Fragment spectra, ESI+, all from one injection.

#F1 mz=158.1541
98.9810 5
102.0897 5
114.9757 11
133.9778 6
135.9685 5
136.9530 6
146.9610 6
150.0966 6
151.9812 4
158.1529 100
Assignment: Tentative composition C9H20NO+. Observed at 4.2 min.

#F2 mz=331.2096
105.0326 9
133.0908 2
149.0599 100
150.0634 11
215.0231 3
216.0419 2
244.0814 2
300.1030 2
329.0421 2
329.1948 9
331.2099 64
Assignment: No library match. Tentative formulas, best first: C17H31O6+, score 0.18. Observed at 3.2 min.

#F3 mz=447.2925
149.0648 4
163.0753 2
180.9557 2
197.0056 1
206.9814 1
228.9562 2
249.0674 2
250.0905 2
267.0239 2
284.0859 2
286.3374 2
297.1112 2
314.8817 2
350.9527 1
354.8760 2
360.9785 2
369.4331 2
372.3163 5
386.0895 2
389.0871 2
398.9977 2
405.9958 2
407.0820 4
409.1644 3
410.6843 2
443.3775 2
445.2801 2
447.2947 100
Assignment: Tentative composition C21H44NaO8+. Another ion of the same compound would help confirm this. Observed at 3.9 min.

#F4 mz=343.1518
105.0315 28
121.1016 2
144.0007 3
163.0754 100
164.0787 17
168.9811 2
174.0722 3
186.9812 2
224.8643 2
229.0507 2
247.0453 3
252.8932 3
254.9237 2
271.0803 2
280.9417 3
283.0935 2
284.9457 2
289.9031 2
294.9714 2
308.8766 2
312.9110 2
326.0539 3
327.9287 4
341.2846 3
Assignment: [M+H]+ of C20H22O5; a weak lead is Di(propylene glycol) dibenzoate, CC(COCC(C)OC(=O)c1ccccc1)OC(=O)c1ccccc1 or something close to it. A better scan would help confirm this. (p = 0.69). Observed at 3.6 min.
Chance of each structure for C20H22O5 [M+H]+: 42% Di(propylene glycol) dibenzoate, CC(COCC(C)OC(=O)c1ccccc1)OC(=O)c1ccccc1; 7% 3-(3-benzoyloxypropoxy)propyl benzoate, O=C(OCCCOCCCOC(=O)c1ccccc1)c1ccccc1; 5% 2-(2-benzoyloxypropoxy)propyl benzoate, CC(COC(=O)c1ccccc1)OCC(C)OC(=O)c1ccccc1; 46% something else

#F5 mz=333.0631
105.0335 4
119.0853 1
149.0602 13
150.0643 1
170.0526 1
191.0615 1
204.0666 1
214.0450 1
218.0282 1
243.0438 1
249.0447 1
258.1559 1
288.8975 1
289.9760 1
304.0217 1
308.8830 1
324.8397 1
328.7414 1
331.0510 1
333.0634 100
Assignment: [M+Na]+ of C12H14N4O4S, probably Sulfadimethoxine, COc1cc(NS(=O)(=O)c2ccc(N)cc2)nc(OC)n1. Class: Benzene and substituted derivatives. Another ion of the same compound would help confirm this. (p = 0.74). Observed at 3.3 min.

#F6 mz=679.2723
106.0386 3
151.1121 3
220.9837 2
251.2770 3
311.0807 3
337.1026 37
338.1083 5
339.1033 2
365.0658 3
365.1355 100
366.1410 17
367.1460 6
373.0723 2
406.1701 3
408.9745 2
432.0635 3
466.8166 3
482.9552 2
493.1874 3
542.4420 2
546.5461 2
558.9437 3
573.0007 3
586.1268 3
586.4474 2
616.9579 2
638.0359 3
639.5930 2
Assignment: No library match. Tentative formulas, best first: C35H44NaO12+, score 0.17. Observed at 3.3 min.

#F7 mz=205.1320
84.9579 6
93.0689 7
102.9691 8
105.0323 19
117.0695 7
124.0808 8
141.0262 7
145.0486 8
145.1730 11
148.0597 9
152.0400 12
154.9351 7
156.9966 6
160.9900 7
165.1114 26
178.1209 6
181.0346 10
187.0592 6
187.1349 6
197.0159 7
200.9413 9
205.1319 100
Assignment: Tentative composition C10H18N2NaO+. A better scan would help confirm this. Observed at 3.1 min.

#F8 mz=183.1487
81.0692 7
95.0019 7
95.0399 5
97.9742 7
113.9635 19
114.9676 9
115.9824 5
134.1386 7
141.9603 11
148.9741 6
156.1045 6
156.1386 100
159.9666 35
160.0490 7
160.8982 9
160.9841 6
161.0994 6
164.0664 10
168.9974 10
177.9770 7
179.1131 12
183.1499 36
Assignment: Ion C10H19N2O+, likely [M+H]+ of C10H18N2O; structure open. A better scan would help confirm this. (p = 0.90). Observed at 3.1 min.

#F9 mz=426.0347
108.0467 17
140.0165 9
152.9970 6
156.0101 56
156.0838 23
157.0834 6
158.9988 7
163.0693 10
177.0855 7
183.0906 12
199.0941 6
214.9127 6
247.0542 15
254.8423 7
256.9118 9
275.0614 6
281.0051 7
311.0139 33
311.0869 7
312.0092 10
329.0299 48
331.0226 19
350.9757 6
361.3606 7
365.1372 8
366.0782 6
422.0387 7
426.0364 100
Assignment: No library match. Formula: undetermined. Observed at 3.3 min.

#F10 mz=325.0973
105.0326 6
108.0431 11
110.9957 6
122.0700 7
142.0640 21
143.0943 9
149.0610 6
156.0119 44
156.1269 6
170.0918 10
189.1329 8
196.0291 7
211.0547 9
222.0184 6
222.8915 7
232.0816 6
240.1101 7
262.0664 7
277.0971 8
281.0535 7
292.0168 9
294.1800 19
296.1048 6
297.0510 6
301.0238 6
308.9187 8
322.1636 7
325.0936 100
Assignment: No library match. Formula: undetermined. Fragments with one fitting formula: 170.0918 C7H12N3O2+, 142.0640 C10H8N+. Observed at 3.7 min.

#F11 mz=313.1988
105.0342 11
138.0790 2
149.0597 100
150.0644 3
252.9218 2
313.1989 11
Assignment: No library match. Formula: undetermined. Observed at 4.0 min.

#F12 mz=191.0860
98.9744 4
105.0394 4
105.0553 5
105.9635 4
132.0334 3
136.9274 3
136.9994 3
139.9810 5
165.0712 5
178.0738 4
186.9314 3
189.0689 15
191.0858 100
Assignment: Tentative composition C15H11+. May be an in-source fragment. Observed at 3.9 min.

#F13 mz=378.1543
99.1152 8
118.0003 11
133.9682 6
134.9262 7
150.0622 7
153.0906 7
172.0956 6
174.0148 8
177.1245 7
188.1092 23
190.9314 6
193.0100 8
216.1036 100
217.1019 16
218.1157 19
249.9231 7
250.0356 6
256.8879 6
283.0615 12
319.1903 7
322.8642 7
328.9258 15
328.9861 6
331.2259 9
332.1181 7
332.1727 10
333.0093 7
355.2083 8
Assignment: Tentative composition C19H24NO7+. Observed at 3.5 min.

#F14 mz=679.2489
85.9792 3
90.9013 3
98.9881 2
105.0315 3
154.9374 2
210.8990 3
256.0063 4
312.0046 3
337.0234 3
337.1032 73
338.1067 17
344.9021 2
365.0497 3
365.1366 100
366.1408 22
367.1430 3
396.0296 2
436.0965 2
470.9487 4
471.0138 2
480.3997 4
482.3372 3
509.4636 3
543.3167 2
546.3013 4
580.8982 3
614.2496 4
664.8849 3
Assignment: Tentative composition C35H35N8O5S+. A better scan would help confirm this. (p = 0.60). Observed at 3.5 min.
Chance of each structure for C35H34N8O5S [M+H]+: 19% [C-]#[N+]C(=Cc1cc2c(s1)-c1ccc(N(C)CCOC(=O)NCc3ccc(COc4nc(N)nc5nc[nH]c45)cc3)cc1C2(C)C)C(=O)OC; 8% COC(=O)C(C#N)=Cc1cc2c(s1)-c1ccc(N(C)CCOC(=O)NCc3ccc(COc4nc(N)nc5nc[nH]c45)cc3)cc1C2(C)C; 73% something else

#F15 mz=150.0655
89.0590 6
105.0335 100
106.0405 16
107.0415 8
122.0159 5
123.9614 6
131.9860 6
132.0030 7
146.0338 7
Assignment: Tentative composition C7H8N3O+. The call may need more than this one scan. Observed at 3.2 min.

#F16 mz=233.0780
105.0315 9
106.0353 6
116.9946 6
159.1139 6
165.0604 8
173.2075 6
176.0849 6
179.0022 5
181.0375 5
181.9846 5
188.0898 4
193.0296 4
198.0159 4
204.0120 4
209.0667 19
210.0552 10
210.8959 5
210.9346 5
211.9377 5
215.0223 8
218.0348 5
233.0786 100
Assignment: The ion is C11H14NaO4+. Another ion of the same compound would help confirm this. Observed at 3.3 min.

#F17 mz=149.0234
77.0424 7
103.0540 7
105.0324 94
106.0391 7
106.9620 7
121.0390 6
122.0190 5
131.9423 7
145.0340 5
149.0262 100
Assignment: The ion is C8H5O3+. A better scan would help confirm this. (p = 0.97). Observed at 4.1 min.

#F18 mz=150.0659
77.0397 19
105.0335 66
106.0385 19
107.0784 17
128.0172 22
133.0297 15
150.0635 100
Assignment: Tentative composition C7H8N3O+. A better scan would help confirm this. Observed at 4.1 min.

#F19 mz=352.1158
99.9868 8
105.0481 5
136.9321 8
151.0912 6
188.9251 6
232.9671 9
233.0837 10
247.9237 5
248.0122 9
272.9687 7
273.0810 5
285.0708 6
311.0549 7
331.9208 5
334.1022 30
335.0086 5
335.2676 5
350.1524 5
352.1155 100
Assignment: The ion is C18H19NNaO5+. Another ion of the same compound would help confirm this. Observed at 3.9 min.

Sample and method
Mass spectrometer: maXis
Run type: pooled QC
Data set: Danone fermentation study
